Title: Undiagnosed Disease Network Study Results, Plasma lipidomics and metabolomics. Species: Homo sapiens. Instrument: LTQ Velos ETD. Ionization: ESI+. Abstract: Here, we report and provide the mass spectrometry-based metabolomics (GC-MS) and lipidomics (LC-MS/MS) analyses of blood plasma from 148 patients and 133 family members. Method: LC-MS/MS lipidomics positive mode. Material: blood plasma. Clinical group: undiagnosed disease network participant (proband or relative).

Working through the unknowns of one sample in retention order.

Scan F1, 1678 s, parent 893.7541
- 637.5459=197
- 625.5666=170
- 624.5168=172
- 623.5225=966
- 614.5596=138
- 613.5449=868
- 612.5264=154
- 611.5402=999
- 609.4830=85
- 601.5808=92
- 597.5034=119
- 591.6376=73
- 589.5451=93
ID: Ion C56H102NaO6+, likely [M+Na]+ of C56H102O6; structure open. Likely class: Glycerolipids. A better scan would help confirm this. Estimated probability 0.89.
Assigned peaks: 597.5034 C34H70NaO6+; 609.4830 C38H66NaO4+; 611.5402 C41H71O3+

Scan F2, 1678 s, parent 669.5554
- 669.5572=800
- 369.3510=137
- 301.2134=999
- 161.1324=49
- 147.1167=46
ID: A weak lead: CE 18:3, C45H74O2, [M+Na]+. Estimated probability 0.55.
Assigned peaks: 147.1167 C11H15+; 161.1324 C12H17+; 301.2134 C18H30NaO2+; 369.3510 C27H45+; 669.5572 C45H74NaO2+ precursor

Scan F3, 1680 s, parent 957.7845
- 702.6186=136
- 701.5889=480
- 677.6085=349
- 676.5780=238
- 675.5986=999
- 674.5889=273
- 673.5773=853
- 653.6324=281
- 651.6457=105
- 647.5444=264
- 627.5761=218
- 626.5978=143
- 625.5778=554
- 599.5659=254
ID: The ion is C61H106NaO6+. A better scan would help confirm this. Estimated probability 0.91.
Assigned peaks: 625.5778 C39H77O5+; 651.6457 C46H83O+; 673.5773 C43H77O5+; 677.6085 C43H81O5+; 701.5889 C48H77O3+

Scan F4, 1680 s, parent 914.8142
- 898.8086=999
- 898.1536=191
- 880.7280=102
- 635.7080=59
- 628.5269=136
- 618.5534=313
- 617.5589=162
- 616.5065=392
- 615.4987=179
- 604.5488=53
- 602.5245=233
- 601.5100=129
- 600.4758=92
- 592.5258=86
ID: The ion is C58H108NO6+.

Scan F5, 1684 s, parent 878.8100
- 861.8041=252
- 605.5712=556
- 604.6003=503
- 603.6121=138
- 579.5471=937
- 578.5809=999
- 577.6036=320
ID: Best ion formula, uncertain: C55H106NO6+. What was isolated is the M+2 isotope of that ion.

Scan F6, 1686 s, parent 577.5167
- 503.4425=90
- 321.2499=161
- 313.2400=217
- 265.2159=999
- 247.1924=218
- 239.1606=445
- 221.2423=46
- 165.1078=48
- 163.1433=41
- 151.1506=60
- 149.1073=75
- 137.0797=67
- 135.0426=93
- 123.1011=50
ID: Best ion formula, uncertain: C37H69O4+. A better scan would help confirm this.

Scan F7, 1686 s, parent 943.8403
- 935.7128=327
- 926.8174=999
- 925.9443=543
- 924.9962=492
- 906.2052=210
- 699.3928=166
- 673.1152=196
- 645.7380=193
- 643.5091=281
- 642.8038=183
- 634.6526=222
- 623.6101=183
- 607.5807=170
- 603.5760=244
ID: Best ion formula, uncertain: C59H111N2O6+. Another ion of the same compound would help confirm this.

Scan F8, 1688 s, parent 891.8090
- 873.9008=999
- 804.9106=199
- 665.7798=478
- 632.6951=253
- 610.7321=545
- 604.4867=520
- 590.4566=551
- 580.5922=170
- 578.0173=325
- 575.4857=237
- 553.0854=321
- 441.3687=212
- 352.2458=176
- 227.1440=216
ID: Best ion formula, uncertain: C55H107N2O6+. Another ion of the same compound would help confirm this.

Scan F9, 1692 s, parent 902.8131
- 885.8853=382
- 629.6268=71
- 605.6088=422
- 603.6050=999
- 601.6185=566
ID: The ion is C57H108NO6+. Likely class: Glycerolipids. A better scan would help confirm this. Estimated probability 0.96.
Assigned peaks: 603.6050 C41H79O2+

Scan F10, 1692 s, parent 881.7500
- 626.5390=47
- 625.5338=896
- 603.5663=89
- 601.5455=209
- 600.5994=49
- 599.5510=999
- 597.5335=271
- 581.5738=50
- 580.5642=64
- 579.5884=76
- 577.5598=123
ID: The ion is C55H102NaO6+. A better scan would help confirm this.

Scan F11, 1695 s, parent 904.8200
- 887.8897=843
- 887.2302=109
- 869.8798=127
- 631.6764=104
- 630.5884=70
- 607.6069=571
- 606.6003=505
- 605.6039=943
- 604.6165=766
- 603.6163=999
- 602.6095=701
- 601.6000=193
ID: Best ion formula, uncertain: C57H108NO6+. What was isolated is the M+2 isotope of that ion.

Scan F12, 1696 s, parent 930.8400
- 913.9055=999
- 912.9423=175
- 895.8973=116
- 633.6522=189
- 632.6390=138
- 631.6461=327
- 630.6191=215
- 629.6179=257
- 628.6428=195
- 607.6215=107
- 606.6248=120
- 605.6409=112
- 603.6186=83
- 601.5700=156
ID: Best ion formula, uncertain: C59H110NO6+. What was isolated is the M+2 isotope of that ion.

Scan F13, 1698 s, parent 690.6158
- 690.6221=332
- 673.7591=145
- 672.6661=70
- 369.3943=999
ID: Best ion formula, uncertain: C47H80NO2+. A better scan would help confirm this. Estimated probability 0.71.

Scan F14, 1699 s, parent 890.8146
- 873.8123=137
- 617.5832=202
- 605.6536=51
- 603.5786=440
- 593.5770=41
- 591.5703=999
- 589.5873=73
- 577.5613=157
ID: Best ion formula, uncertain: C56H108NO6+.
Assigned peaks: 591.5703 C39H75O3+; 617.5832 C41H77O3+; 873.8123 C56H107NO5+•

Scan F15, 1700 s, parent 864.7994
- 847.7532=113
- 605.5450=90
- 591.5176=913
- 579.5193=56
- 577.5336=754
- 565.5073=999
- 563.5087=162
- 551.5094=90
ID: Best ion formula, uncertain: C54H106NO6+. A better scan would help confirm this.

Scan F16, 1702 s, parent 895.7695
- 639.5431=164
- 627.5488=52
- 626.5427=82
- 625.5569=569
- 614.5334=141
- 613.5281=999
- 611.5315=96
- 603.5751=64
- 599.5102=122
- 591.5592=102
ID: The ion is C56H104NaO6+. A better scan would help confirm this.

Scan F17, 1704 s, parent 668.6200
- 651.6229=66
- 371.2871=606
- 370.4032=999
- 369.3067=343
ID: Best ion formula, uncertain: C41H82NO5+. A better scan would help confirm this. Estimated probability 0.57.
Assigned peaks: 370.4032 C24H52NO+

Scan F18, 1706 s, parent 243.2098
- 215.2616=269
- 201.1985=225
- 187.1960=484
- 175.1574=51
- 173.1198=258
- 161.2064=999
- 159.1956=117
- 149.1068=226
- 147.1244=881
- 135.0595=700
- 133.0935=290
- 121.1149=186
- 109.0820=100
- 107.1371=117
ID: The ion is C18H27+. A better scan would help confirm this. Some main peaks are unassigned, so the spectrum may be mixed.

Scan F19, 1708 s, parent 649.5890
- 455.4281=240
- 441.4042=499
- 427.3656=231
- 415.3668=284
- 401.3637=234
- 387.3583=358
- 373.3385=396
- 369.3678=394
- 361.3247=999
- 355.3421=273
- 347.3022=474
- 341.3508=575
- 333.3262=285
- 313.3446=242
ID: Best ion formula, uncertain: C45H77O2+. A better scan would help confirm this. Some main peaks are unassigned, so the spectrum may be mixed.

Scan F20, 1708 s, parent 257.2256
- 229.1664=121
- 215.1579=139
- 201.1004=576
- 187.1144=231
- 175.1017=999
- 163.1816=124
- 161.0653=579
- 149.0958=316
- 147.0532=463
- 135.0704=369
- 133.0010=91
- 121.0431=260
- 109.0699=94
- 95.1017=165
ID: The ion is C19H29+. A better scan would help confirm this. Some main peaks are unassigned, so the spectrum may be mixed.

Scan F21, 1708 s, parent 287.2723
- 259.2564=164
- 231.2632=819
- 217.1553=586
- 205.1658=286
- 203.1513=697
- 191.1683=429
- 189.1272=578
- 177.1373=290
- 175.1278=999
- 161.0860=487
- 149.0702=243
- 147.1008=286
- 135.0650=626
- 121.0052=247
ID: The ion is C21H35+. A better scan would help confirm this. Some main peaks are unassigned, so the spectrum may be mixed.

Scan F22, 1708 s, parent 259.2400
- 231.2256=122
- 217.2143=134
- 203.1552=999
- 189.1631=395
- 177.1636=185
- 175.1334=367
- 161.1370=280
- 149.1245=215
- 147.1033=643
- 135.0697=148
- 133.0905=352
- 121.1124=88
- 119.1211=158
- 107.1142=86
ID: Best ion formula, uncertain: C19H31+. A better scan would help confirm this. Some main peaks are unassigned, so the spectrum may be mixed.

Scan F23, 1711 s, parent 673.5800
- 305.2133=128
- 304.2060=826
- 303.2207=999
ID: Best ion formula, uncertain: C45H76NaO2+. What was isolated is the M+2 isotope of that ion.

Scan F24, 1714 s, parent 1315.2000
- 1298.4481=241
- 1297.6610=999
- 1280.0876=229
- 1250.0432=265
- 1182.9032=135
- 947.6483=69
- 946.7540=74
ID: The ion is C90H156NO4+. Another ion of the same compound would help confirm this.

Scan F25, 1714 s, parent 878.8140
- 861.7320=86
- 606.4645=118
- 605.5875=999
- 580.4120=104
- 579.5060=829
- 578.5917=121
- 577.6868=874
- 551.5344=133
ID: Ion C55H108NO6+, likely [M+NH4]+ of C55H104O6; structure open.

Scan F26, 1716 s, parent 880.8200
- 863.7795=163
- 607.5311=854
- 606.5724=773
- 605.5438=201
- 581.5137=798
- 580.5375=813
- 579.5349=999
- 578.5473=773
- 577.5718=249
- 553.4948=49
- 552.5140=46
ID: Best ion formula, uncertain: C55H108NO6+. What was isolated is the M+2 isotope of that ion. Estimated probability 0.80.

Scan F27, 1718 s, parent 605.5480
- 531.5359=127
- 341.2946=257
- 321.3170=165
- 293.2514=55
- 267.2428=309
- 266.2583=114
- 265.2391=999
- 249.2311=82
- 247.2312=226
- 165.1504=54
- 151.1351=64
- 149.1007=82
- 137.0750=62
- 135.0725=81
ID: The ion is C39H73O4+. A better scan would help confirm this.

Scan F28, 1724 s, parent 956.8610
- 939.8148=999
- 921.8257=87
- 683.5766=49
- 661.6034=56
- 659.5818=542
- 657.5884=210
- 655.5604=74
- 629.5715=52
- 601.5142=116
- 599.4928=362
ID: The ion is C61H114NO6+. A better scan would help confirm this.

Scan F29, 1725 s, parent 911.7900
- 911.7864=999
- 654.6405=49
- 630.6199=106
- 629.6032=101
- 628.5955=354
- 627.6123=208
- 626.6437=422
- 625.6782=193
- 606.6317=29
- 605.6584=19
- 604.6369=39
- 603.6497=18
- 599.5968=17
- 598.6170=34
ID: Best ion formula, uncertain: C57H106NaO6+. What was isolated is the M+2 isotope of that ion.
